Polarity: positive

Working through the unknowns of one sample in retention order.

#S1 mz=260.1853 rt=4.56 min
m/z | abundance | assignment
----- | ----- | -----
85.028 | 1.00 | C4H5O2+
107.085 | 0.08 | C8H11+
123.117 | 0.07 | C9H15+
143.106 | 0.11 | C8H15O2+
165.091 | 0.07 | C10H13O2+ loss of C3H13NO2
165.127 | 0.09 | C11H17O+ loss of C2H9NO3
179.106 | 0.16 | C11H15O2+ loss of C2H11NO2
183.101 | 0.21 | C10H15O3+ loss of C3H11NO
201.112 | 0.16 | C10H17O4+ loss of C3H9N
207.101 | 0.17 | 
207.137 | 0.10 | C13H19O2+ loss of 2 H2O + NH3
214.989 | 0.10 | 
225.112 | 0.24 | 
225.148 | 0.25 | C13H21O3+ loss of H2O + NH3
242.096 | 0.15 | 
242.190 | 0.08 | 
243.123 | 0.14 | 
243.158 | 0.08 | C13H23O4+ loss of NH3
Call: Ion C13H26NO4+, likely [M+NH4]+ of C13H22O4; structure open.

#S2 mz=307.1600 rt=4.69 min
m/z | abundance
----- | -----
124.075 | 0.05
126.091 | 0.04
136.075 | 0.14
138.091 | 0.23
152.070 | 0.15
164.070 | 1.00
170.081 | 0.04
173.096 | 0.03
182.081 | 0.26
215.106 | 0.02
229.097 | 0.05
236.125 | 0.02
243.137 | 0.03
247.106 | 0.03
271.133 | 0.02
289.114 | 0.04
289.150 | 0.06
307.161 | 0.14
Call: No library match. Ranked ion formulas (unconfirmed): C11H23N4O6+, score 0.63. If right, neutral C11H22N4O6, [M+H]+. If C11H23N4O6+: fragments: 289.150 C11H21N4O5+, 182.081 C9H12NO3+, 170.081 C8H12NO3+, 164.070 C9H10NO2+, 152.070 C8H10NO2+, 138.091 C8H12NO+, 136.075 C8H10NO+, 126.091 C7H12NO+, 124.075 C7H10NO+.

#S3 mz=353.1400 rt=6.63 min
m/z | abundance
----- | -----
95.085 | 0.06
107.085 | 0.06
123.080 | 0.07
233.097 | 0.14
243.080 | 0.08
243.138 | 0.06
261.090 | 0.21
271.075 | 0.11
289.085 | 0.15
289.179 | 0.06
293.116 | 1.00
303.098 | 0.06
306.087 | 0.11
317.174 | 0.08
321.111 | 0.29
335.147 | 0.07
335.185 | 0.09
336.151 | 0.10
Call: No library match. No formula scored well. Small ions: 123.080 C8H11O+, 107.085 C8H11+, 95.085 C7H11+.

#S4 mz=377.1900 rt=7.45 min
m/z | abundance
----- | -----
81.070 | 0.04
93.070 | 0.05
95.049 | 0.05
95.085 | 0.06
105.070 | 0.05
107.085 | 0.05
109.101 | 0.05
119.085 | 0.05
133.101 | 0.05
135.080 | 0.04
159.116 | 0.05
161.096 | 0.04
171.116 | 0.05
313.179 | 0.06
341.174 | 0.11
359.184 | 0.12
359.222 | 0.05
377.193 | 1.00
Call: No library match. No formula scored well. Small ions: 171.116 C13H15+, 159.116 C12H15+, 133.101 C10H13+, 119.085 C9H11+, 109.101 C8H13+, 107.085 C8H11+, 105.070 C8H9+, 95.085 C7H11+, 95.049 C6H7O+, 93.070 C7H9+, 81.070 C6H9+.

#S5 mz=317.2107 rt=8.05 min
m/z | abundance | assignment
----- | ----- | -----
81.070 | 0.73 | C6H9+
95.085 | 0.55 | C7H11+
105.070 | 0.55 | C8H9+
107.085 | 0.56 | C8H11+
109.101 | 0.59 | C8H13+
119.085 | 0.84 | C9H11+
131.085 | 0.57 | C10H11+
133.101 | 0.54 | C10H13+
143.085 | 0.69 | C11H11+
145.101 | 0.63 | C11H13+
157.101 | 0.67 | C12H13+
159.117 | 0.57 | C12H15+
171.117 | 0.57 | C13H15+
197.132 | 0.69 | C15H17+
257.127 | 0.55 | 
271.169 | 0.55 | C18H23O2+ loss of C2H6O
299.163 | 1.00 | 
317.211 | 0.86 | precursor
Call: Ion C20H29O3+, likely [M+H]+ of C20H28O3; structure open.

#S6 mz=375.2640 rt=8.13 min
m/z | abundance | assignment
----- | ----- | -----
91.054 | 0.05 | C7H7+
93.070 | 0.03 | 
95.085 | 0.03 | 
107.085 | 0.04 | 
116.107 | 0.04 | 
119.086 | 0.03 | 
120.081 | 0.04 | C8H10N+
125.096 | 0.05 | C8H13O+
133.101 | 0.03 | 
145.101 | 0.03 | 
157.101 | 0.03 | 
176.107 | 1.00 | C11H14NO+
183.138 | 0.08 | C11H19O2+
233.165 | 0.07 | C14H21N2O+
251.176 | 0.03 | 
357.168 | 0.05 | 
357.206 | 0.07 | 
375.264 | 0.65 | precursor
Call: Ion C22H35N2O3+, likely [M+H]+ of C22H34N2O3; structure open. This scan alone may not settle the call.

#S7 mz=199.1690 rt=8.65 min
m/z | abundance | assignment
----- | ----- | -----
81.070 | 0.79 | C6H9+
83.086 | 0.19 | C6H11+
93.070 | 0.23 | C7H9+
95.085 | 0.27 | C7H11+
100.076 | 0.41 | 
106.992 | 0.14 | 
107.085 | 0.51 | C8H11+ loss of C4H12O2
121.101 | 0.33 | C9H13+ loss of C3H10O2
123.117 | 0.32 | C9H15+ loss of C3H8O2
125.002 | 0.25 | 
135.117 | 0.16 | C10H15+ loss of C2H8O2
143.085 | 0.14 | 
157.101 | 0.26 | 
158.003 | 0.15 | 
158.154 | 0.23 | 
163.148 | 0.43 | C12H19+ loss of 2 H2O
171.117 | 0.14 | 
199.169 | 1.00 | precursor
Call: Ion C12H23O2+, likely [M+H]+ of C12H22O2; structure open.

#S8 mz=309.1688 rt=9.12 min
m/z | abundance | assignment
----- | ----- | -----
81.070 | 0.08 | C6H9+
93.070 | 0.10 | C7H9+
95.085 | 0.10 | C7H11+
107.085 | 0.12 | C8H11+
109.065 | 0.08 | C7H9O+
109.101 | 0.34 | C8H13+
119.085 | 0.12 | C9H11+
121.101 | 0.10 | C9H13+
133.101 | 0.12 | C10H13+
161.096 | 0.08 | C11H13O+
245.153 | 0.12 | C16H21O2+ loss of CH2O2 + H2O
249.112 | 0.08 | C14H17O4+ loss of C3H8O
249.147 | 0.09 | 
273.186 | 0.10 | 
277.141 | 0.15 | 
291.160 | 0.72 | 
291.195 | 0.15 | 
309.171 | 1.00 | precursor
Call: Tentative composition C17H25O5+.
